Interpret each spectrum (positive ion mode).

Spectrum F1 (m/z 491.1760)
339.1084,2 | 288.0583,4 | 287.0544,100 | 269.0630,4 | 243.0841,3 | 242.0811,4 | 213.0554,3 | 209.1168,5 [C12H17O3+] | 177.0546,69 [C10H9O3+] | 149.0598,5 [C9H9O2+] | 145.0284,33 [C9H5O2+] | 137.0234,9 [C7H5O3+] | 131.0856,4 | 117.0337,13 [C8H5O+] | 89.0390,4 [C7H5+] | 86.0969,3 | 81.0339,2 | 79.0549,2 | 72.0815,2 | 70.0658,3 | 70.0019,2 | 69.0341,3
Annotation?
Likely formula C21H30O13 ([M+H]+, ion C21H31O13+). Collision energy 27.5.
Ranked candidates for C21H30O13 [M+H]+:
- COc1cc(C=CC(=O)OCC2OC(OCC(O)C(O)C(O)CO)C(O)C(O)C2O)ccc1O (in silico), p=0.14
- none of these, p=0.86

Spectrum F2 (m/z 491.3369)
177.1123,4 | 173.1327,2 | 159.1169,4 [C12H15+] | 157.1014,3 | 147.1168,4 | 147.0807,8 [C10H11O+] | 146.1048,2 | 145.1012,5 [C11H13+] | 133.1009,7 [C10H13+] | 133.0861,8 | 131.0858,5 [C10H11+] | 129.0697,2 | 121.0650,7 [C8H9O+] | 119.0857,8 [C9H11+] | 117.0703,3 | 109.1016,4 | 107.0859,7 [C8H11+] | 106.0735,8 | 105.0702,100 [C8H9+] | 103.0545,6 [C8H7+] | 95.0860,6 [C7H11+] | 95.0496,13 [C6H7O+] | 93.0705,8 [C7H9+] | 91.0547,9 [C7H7+] | 89.0603,15 | 87.0448,3 | 83.0498,12 [C5H7O+] | 81.0706,8 [C6H9+] | 79.0550,9 [C6H7+] | 69.9937,4 | 69.0707,5 [C5H9+] | 67.0551,6 [C5H7+] | 55.0551,3
Identity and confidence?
Ion formula probably C29H47O6+. Collision energy 27.5.

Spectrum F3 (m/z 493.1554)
313.0919,8 [C14H17O8+] | 295.0820,3 | 271.0235,2 | 169.0494,3 | 151.0390,100 [C8H7O3+] | 141.0546,2 | 85.0289,3 | 81.0342,2 | 65.0392,2
What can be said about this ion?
Tentatively COc1cc(C(=O)OCC2OC(OC3OC(CO)C(O)C(O)C3O)C(O)C(O)C2O)ccc1O or a related isomer (C20H28O14, [M+H]+). Collision energy 27.5.

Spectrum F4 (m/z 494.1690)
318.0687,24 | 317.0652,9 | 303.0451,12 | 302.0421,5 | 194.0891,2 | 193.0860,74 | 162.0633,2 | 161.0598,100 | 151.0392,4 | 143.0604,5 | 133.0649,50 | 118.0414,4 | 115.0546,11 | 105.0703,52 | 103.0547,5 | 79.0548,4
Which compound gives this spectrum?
Low-mass fragments fit 115.0546 C9H7+, 105.0703 C8H9+, 103.0547 C8H7+. Collision energy 27.5.

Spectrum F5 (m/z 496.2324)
496.2324,100 [precursor] | 313.1794,8 [C20H25O3+] | 235.1480,7 [C18H19+] | 220.1242,6 [C17H16+•] | 211.1474,2 | 209.1322,4 [C16H17+] | 207.1166,3 [C16H15+] | 197.1323,9 [C15H17+] | 195.1170,3 [C15H15+] | 185.1321,3 [C14H17+] | 183.1165,5 [C14H15+] | 173.1323,7 [C13H17+] | 171.1166,7 [C13H15+] | 170.1092,2 | 169.1009,5 [C13H13+] | 159.1169,5 [C12H15+] | 157.1012,5 [C12H13+] | 156.0935,2 | 155.0841,2 | 155.0720,2 | 145.1012,3 [C11H13+] | 143.0854,4 [C11H11+] | 133.1013,3 [C10H13+] | 131.0857,3 [C10H11+] | 124.0394,33 [C6H6NO2+] | 119.0857,13 [C9H11+] | 106.0291,44 [C6H4NO+] | 105.0701,3 [C8H9+] | 97.0288,5 [C5H5O2+] | 96.0449,4 [C5H6NO+] | 93.0704,3 [C7H9+] | 91.0548,3 [C7H7+] | 81.0705,5 [C6H9+] | 78.0345,19 [C5H4N+] | 71.0499,2 [C4H7O+] | 67.0550,8 [C5H7+]
Best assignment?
Ion formula probably C28H34NO7+. Collision energy 27.5.
Ranked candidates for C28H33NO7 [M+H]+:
- 6-O-acetylscutehenanine A, CC(=O)OC1C(OC(=O)c2cccnc2)C(C)(O)C(C)(C=CC2=CC(=O)OC2)C2CCC=C(C)C12C, p=0.14
- Scutebarbatine K(rel), CC(=O)OC1C(OC(=O)c2cccnc2)C2(C)C(C)=CCCC2C(C)(C=CC2=CC(=O)OC2)C1(C)O, p=0.10
- none of these, p=0.76

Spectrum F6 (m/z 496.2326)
496.2331,13 [precursor] | 313.1786,2 | 124.0394,100 [C6H6NO2+] | 106.0291,6 [C6H4NO+] | 96.0448,4 | 80.0501,4 [C5H6N+] | 78.0344,3
Which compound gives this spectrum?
Tentatively 6-O-acetylscutehenanine A, CC(=O)OC1C(OC(=O)c2cccnc2)C(C)(O)C(C)(C=CC2=CC(=O)OC2)C2CCC=C(C)C12C or a related isomer (C28H33NO7, [M+H]+). Collision energy 27.5.

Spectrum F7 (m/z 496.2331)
496.2327,10 [precursor] | 124.0395,100 [C6H6NO2+] | 96.0448,3 | 80.0501,4 [C5H6N+]
What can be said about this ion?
Tentatively 6-O-acetylscutehenanine A, CC(=O)OC1C(OC(=O)c2cccnc2)C(C)(O)C(C)(C=CC2=CC(=O)OC2)C2CCC=C(C)C12C or a related isomer (C28H33NO7, [M+H]+). Collision energy 27.5.

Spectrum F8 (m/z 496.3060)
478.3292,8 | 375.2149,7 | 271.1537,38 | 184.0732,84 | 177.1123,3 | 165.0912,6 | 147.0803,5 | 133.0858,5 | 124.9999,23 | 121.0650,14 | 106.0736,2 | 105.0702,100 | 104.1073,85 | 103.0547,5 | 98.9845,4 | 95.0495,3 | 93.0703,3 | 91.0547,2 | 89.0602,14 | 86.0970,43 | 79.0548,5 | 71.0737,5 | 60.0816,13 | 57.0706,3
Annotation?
Low-mass fragments fit 133.0858 C6H13O3+, 121.0650 C8H9O+, 105.0702 C8H9+, 104.1073 C5H14NO+, 103.0547 C8H7+, 89.0602 C4H9O2+, 86.0970 C5H12N+, 79.0548 C6H7+. Collision energy 27.5.

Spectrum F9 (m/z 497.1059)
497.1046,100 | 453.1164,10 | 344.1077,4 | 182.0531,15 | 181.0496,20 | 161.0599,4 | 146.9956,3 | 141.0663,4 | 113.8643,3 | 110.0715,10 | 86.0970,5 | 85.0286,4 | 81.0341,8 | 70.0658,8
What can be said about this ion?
Losses from the precursor: CO2 to 453.1164. Low-mass fragments fit 141.0663 C6H9N2O2+, 110.0715 C5H8N3+, 86.0970 C5H12N+, 85.0286 C4H5O2+, 81.0341 C5H5O+. Collision energy 27.5.

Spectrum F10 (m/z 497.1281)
497.1260,26 [precursor] | 453.1378,11 | 381.0818,3 | 303.0500,3 | 285.0383,2 | 249.0738,4 | 220.0326,3 | 219.0287,100 [C11H7O5+] | 191.0336,7 [C10H7O4+] | 189.0524,3 | 173.0233,3 | 163.0389,5 [C9H7O3+] | 156.0767,5 | 135.0441,5 [C8H7O2+] | 110.0717,6 | 97.0285,2 | 86.0971,4 | 85.0291,5 [C4H5O2+] | 70.0660,3
Annotation?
Ion formula probably C22H25O13+. Collision energy 27.5.

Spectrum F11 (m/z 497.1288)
381.0804,3 | 303.0499,2 | 219.0287,100 [C11H7O5+] | 191.0337,6 [C10H7O4+] | 163.0388,5 [C9H7O3+] | 156.0769,6 | 135.0442,6 [C8H7O2+] | 110.0716,6 | 86.0970,4 | 85.0290,5 [C4H5O2+] | 70.0659,3 | 69.0344,2
Best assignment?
Ion formula probably C22H25O13+. Collision energy 27.5.

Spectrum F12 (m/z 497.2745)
335.2215,100 [C20H31O4+] | 317.2103,61 | 299.2015,26 [C20H27O2+] | 271.2054,10 [C19H27O+] | 253.1955,10 [C19H25+] | 247.0602,10 [C13H11O5+] | 173.1324,11 [C13H17+] | 161.1321,9 [C12H17+] | 159.1170,16 [C12H15+] | 149.1323,9 [C11H17+] | 147.1168,9 [C11H15+] | 145.1013,12 [C11H13+] | 137.0962,12 [C9H13O+] | 135.0807,9 [C9H11O+] | 133.1012,12 [C10H13+] | 131.0856,9 [C10H11+] | 123.1168,11 [C9H15+] | 123.0803,10 [C8H11O+] | 121.1014,14 [C9H13+] | 119.0857,37 [C9H11+] | 111.0446,15 [C6H7O2+] | 109.1016,23 [C8H13+] | 107.0860,12 [C8H11+] | 105.0701,10 [C8H9+] | 97.0287,11 [C5H5O2+] | 95.0860,32 [C7H11+] | 95.0500,9 [C6H7O+] | 93.0704,26 [C7H9+] | 91.0547,12 [C7H7+] | 87.0446,11 [C4H7O2+] | 85.0289,30 [C4H5O2+] | 81.0703,16 [C6H9+] | 79.0549,12 [C6H7+] | 69.0342,17 [C4H5O+] | 67.0549,13 [C5H7+] | 55.0550,9 [C4H7+]
Identity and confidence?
Likely formula C26H40O9 ([M+H]+, ion C26H41O9+). Collision energy 27.5.

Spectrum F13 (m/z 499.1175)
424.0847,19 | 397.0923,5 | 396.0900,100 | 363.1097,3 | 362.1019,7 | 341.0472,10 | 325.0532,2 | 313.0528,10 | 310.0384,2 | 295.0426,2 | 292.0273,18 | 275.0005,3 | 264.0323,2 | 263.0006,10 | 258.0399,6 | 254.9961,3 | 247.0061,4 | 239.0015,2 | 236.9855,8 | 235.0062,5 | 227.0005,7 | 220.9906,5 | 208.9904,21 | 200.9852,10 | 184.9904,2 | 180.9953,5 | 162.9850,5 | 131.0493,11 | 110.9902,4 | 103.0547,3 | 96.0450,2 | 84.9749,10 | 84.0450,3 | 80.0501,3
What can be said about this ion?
Formula candidates: C24H23N2O8S+, score 0.31. Collision energy 27.5.

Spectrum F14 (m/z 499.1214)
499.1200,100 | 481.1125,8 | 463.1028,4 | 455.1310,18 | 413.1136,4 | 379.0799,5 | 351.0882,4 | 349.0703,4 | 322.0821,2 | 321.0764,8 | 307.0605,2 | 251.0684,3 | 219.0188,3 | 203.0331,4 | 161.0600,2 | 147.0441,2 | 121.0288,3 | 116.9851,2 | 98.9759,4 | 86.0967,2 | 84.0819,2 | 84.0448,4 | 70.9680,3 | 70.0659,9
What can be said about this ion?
Losses from the precursor: H2O to 481.1125, CO2 to 455.1310. Low-mass fragments fit 86.0967 C5H12N+, 84.0448 C4H6NO+. Collision energy 27.5.

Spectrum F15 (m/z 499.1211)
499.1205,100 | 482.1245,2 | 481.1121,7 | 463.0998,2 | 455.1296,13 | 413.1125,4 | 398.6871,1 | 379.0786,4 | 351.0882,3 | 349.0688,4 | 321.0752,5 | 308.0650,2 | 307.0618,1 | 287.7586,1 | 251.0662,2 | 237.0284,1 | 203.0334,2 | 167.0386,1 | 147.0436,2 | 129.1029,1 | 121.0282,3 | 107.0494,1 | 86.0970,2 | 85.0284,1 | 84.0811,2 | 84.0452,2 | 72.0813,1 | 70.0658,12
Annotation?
Losses from the precursor: H2O to 481.1121, 2 H2O to 463.0998. Low-mass fragments fit 129.1029 C6H13N2O+, 107.0494 C7H7O+, 86.0970 C5H12N+, 85.0284 C4H5O2+, 84.0811 C5H10N+, 72.0813 C4H10N+, 70.0658 C4H8N+. Collision energy 27.5.

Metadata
Study organism: Scutellaria barbata
Instrument: Q Exactive
Study: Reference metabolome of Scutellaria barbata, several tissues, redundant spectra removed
